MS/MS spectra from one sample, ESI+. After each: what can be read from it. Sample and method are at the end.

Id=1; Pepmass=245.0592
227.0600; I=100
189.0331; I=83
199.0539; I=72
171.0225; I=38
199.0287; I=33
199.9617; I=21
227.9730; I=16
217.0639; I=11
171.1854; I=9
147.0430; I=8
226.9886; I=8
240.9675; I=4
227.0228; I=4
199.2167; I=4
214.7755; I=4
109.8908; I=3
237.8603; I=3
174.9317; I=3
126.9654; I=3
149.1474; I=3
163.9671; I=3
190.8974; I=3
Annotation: Losses from the precursor: CO to 217.0639, CH2O2 to 199.0539. No formula scored well. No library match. RT 4311 s.

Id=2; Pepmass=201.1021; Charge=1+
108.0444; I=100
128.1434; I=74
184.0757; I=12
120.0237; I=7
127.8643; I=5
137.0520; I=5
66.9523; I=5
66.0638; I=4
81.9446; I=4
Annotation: Losses from the precursor: NH3 to 184.0757. Likely 4,4`-Oxydianiline, Nc1ccc(Oc2ccc(N)cc2)cc1 or a close isomer (C12H12N2O, [M+H]+). Likely class: Benzene and substituted derivatives. (p = 0.86). RT 4335 s.
Ranked candidates for C12H12N2O [M+H]+: 4,4`-Oxydianiline, Nc1ccc(Oc2ccc(N)cc2)cc1 (46%); something else (54%)

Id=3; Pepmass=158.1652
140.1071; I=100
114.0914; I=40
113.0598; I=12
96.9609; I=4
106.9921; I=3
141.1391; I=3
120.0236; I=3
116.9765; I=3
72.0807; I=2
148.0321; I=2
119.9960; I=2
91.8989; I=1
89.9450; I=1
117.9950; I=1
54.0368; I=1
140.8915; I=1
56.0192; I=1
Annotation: Tentative composition C8H20N3+. This spectrum alone may not be enough to confirm it. Much of the strong signal is not assigned to this ion. RT 4362 s.

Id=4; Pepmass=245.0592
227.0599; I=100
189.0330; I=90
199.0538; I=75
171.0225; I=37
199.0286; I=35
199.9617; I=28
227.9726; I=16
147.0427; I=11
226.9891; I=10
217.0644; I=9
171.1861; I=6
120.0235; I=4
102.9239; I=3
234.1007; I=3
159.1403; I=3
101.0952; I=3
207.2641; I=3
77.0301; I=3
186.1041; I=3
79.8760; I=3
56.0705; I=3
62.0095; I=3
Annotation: Losses from the precursor: CH2O2 to 199.0538. No formula scored well. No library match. RT 4383 s.

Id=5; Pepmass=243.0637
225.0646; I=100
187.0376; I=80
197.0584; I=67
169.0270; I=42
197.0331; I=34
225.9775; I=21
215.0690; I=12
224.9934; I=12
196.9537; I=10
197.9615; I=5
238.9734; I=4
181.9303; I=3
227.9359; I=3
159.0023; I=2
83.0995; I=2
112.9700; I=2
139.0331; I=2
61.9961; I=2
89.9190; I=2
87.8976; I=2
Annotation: Losses from the precursor: CO to 215.0690, CH2O2 to 197.0584. No formula scored well. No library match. RT 4412 s.

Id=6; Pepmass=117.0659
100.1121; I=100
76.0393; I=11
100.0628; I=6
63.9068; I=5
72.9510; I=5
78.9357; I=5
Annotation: No formula scored well. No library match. RT 4483 s.

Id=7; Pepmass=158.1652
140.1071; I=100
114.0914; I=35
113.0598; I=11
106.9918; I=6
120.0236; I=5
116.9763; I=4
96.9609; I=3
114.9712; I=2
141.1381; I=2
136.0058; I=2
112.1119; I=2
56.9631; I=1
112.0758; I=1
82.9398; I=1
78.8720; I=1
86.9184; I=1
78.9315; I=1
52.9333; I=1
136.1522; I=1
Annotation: Ion formula C8H20N3+; adduct and structure open. This ion alone may not settle the call. Much of the strong signal is not assigned to this ion. RT 4489 s.

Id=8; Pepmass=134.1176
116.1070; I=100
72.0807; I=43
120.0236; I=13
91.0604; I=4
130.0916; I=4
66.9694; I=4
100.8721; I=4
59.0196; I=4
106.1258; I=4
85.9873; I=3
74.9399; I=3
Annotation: Losses from the precursor: H2O to 116.1070. Tentative composition C6H16NO2+. This spectrum alone may not be enough to confirm it. (p = 0.83). RT 4552 s.

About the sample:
Source given for the study: environmental samples
Acquired on: LTQ Orbitrap Velos Pro
Study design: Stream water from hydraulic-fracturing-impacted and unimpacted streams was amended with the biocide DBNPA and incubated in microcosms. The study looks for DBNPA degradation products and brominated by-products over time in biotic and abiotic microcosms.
Sample: health: hydraulic fracturing unimpacted; microcosm type: biotic; time: day 28; treatment: DBNPA biocide; setting: East Elk stream; material: stream water
Data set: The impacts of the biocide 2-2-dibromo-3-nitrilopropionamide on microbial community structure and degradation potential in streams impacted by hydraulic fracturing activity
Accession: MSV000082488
